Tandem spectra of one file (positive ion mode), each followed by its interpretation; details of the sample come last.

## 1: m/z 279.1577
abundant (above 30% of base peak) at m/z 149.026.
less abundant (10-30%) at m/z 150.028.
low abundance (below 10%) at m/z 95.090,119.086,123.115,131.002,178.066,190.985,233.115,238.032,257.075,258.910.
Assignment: Ion C16H23O4+, likely [M+H]+ of C16H22O4; structure open. Some main peaks are unassigned, so the spectrum may be mixed. Retention time: 13.7 min.

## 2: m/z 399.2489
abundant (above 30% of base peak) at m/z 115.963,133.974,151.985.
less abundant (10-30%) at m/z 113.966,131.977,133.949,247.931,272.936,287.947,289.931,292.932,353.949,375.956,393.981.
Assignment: Composition C18H40O7P+; not identified further. This scan alone may not settle the call. Some main peaks are unassigned, so the spectrum may be mixed. Retention time: 12.6 min.

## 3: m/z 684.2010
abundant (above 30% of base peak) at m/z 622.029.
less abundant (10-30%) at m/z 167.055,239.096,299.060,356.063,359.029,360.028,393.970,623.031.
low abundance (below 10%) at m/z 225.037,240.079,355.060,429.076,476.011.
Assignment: Reads as siloxane background ion. This scan alone may not settle the call. Retention time: 13.0 min.

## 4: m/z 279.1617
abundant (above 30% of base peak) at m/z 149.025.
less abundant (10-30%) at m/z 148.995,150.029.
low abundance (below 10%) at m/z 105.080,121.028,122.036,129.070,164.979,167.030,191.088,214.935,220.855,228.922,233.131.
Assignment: Low-mass fragments fit 129.070 C10H9+. Candidate ion formulas, none certain: C13H27O4S+ (47% of fragment height). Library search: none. Retention time: 13.3 min.

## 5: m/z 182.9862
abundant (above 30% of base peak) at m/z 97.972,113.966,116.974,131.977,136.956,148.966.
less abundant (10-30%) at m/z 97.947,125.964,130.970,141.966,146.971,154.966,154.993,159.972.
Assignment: Reads as inorganic or metal-containing ion. This scan alone may not settle the call. Retention time: 12.6 min.

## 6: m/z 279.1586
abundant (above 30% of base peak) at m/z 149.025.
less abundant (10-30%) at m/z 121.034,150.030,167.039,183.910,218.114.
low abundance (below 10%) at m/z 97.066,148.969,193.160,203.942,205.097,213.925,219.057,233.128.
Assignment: Ion C16H23O4+, likely [M+H]+ of C16H22O4; structure open. Retention time: 12.9 min.

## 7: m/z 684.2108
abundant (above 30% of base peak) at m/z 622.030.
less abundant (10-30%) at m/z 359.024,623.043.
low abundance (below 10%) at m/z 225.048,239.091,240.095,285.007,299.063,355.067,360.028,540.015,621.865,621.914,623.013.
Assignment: Reads as siloxane background ion. This scan alone may not settle the call. Retention time: 13.3 min.

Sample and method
Source given for the study: animalia
Mass spectrometer: maXis
Preparation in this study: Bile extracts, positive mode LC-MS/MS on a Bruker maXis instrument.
Method: positive mode LC-MS/MS, maXis
Material: bile
Project: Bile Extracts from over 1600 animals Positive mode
Tags: Bile Acids, Animals, Bile Salts
Accession: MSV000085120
